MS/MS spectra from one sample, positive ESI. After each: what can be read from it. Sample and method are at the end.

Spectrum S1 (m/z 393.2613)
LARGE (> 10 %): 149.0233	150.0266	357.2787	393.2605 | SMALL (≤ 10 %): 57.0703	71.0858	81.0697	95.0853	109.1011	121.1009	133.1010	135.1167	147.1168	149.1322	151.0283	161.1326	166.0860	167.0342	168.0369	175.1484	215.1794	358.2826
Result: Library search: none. No confident formula. Fragments with one fitting formula: 161.1326 C12H17+, 149.1322 C11H17+, 147.1168 C11H15+, 135.1167 C10H15+, 121.1009 C9H13+, 95.0853 C7H11+, 71.0858 C5H11+, 57.0703 C4H9+. Observed at 5.7 min.

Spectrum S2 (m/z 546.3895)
LARGE (> 10 %): 95.0603 [C5H7N2+]	112.0868 [C5H10N3+]	150.1025 [C8H12N3+]	168.1130 [C8H14N3O+]	371.3057 [C24H39N2O+]	444.3586 [C27H46N3O2+]	546.3896 [C31H52N3O5+ precursor] | SMALL (≤ 10 %): 67.0545 [C5H7+]	81.0446 [C4H5N2+]	81.0699 [C6H9+]	95.0855 [C7H11+]	103.0389 [C4H7O3+]	329.2942 [C22H37N2+]	388.3324 [C24H42N3O+]	413.3158 [C26H41N2O2+]	473.3362 [C28H45N2O4+]	486.3676 [C29H48N3O3+]	490.3652
Result: C31H52N3O5+; most likely C31H51N3O5 as [M+H]+. No structure assigned. Estimated probability 0.82. Observed at 5.6 min.

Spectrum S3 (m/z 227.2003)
LARGE (> 10 %): 55.0547 [C4H7+]	57.0703 [C4H9+]	67.0546 [C5H7+]	69.0702 [C5H9+]	71.0857 [C5H11+]	81.0700 [C6H9+]	83.0856 [C6H11+]	85.1011 [C6H13+]	90.9766	93.0697 [C7H9+]	95.0854 [C7H11+]	97.0648 [C6H9O+]	97.1012 [C7H13+]	107.0855 [C8H11+]	109.1012 [C8H13+]	111.0804 [C7H11O+]	111.1168 [C8H15+]	121.1011 [C9H13+]	125.0960 [C8H13O+]	135.1168	139.1115 [C9H15O+]	149.1322 [C11H17+]	153.1278 [C10H17O+]	191.1794 [C14H23+]	209.1897 [C14H25O+] | SMALL (≤ 10 %): 79.0545 [C6H7+]	123.1166 [C9H15+]	158.9639
Result: C14H27O2+; most likely C14H26O2 as [M+H]+. No structure assigned. Estimated probability 0.93. Observed at 5.7 min.

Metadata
Species: Homo sapiens
Instrument: Q Exactive
Treatment: stored dry (no buffer)
Method: C18 RP UHPLC positive, Q Exactive
Material: stool
Data set: Neurogerm Core buffer-stored samples.
